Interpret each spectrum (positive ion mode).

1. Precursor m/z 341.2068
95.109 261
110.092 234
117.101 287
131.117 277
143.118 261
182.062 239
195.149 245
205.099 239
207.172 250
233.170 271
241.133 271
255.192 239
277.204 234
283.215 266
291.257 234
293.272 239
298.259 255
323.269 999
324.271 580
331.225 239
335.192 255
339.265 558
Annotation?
Best ion formula, uncertain: C20H30NaO3+. Another ion of the same compound would help confirm this. Eluted at 5.0 min.

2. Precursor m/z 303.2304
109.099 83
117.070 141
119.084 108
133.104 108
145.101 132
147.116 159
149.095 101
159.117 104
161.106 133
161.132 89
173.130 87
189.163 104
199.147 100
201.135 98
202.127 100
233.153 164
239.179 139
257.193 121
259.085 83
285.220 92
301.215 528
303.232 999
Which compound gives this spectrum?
Best ion formula, uncertain: C20H31O2+. Eluted at 5.9 min.

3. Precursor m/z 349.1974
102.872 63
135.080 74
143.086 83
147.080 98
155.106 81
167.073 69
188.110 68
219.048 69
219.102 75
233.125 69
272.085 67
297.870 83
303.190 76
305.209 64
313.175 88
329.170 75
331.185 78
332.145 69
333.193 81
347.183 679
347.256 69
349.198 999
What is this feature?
Best ion formula, uncertain: C18H30NaO5+. A better scan would help confirm this. Eluted at 3.0 min.

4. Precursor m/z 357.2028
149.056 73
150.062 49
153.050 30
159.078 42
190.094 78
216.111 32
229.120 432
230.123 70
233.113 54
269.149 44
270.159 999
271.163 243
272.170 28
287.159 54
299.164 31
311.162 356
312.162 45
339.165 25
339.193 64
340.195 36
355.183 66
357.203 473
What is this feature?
Best ion formula, uncertain: C20H30NaO4+. A better scan would help confirm this. Eluted at 5.2 min.
Fragment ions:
- 149.056 = C7H10NaO2+
- 159.078 = C9H12NaO+
- 233.113 = C12H18NaO3+
- 269.149 = C16H22NaO2+ (loss of C4H8O2)
- 287.159 = C16H24NaO3+ (loss of C4H6O)
- 311.162 = C18H24NaO3+ (loss of C2H6O)
- 339.193 = C20H28NaO3+ (loss of H2O)
- 357.203 = precursor

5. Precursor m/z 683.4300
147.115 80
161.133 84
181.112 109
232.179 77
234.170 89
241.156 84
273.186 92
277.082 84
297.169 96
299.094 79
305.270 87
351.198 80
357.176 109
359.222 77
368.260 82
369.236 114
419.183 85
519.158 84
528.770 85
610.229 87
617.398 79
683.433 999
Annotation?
Best ion formula, uncertain: C35H64NaO11+. Another ion of the same compound would help confirm this. Eluted at 6.3 min.
Fragment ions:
- 161.133 = C12H17+
- 273.186 = C18H25O2+
- 305.270 = C17H37O4+
- 357.176 = C14H29O10+
- 683.433 = precursor

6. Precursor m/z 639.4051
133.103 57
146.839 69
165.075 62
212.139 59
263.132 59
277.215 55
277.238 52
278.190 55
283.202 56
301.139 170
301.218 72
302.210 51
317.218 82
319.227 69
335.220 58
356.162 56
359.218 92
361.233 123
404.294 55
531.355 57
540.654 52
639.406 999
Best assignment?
Tentatively Nonoxynol-9, CCCCCCCCCc1ccc(OCCOCCOCCOCCOCCOCCOCCOCCOCCO)cc1 or a related isomer (C33H60O10, [M+Na]+). Another ion of the same compound would help confirm this. Eluted at 6.3 min.
Fragment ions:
- 133.103 = C10H13+
- 165.075 = C6H13O5+
- 277.238 = C15H33O4+
- 283.202 = C18H28NaO+
- 301.218 = C20H29O2+
- 359.218 = C20H32NaO4+
- 361.233 = C20H34NaO4+
- 639.406 = precursor

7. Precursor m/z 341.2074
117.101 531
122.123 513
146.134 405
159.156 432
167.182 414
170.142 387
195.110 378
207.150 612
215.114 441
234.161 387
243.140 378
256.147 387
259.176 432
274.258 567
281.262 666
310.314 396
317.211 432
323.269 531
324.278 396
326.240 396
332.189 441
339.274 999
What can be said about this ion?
Best ion formula, uncertain: C20H30NaO3+. Another ion of the same compound would help confirm this. Eluted at 5.0 min.

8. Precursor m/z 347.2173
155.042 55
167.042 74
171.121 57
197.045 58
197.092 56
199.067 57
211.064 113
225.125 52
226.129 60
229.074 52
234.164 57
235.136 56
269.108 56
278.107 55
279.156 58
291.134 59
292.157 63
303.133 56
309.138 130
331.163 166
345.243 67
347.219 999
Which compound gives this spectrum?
Best ion formula, uncertain: C16H31N2O6+. This spectrum alone may not be enough to confirm it. Eluted at 5.1 min.

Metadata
Source: Cyanobacteria
MS platform: maXis
Preparation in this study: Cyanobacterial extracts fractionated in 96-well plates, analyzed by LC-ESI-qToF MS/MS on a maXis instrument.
Method: LC-ESI-qToF MS/MS, maXis
Project: Cyanobacteria
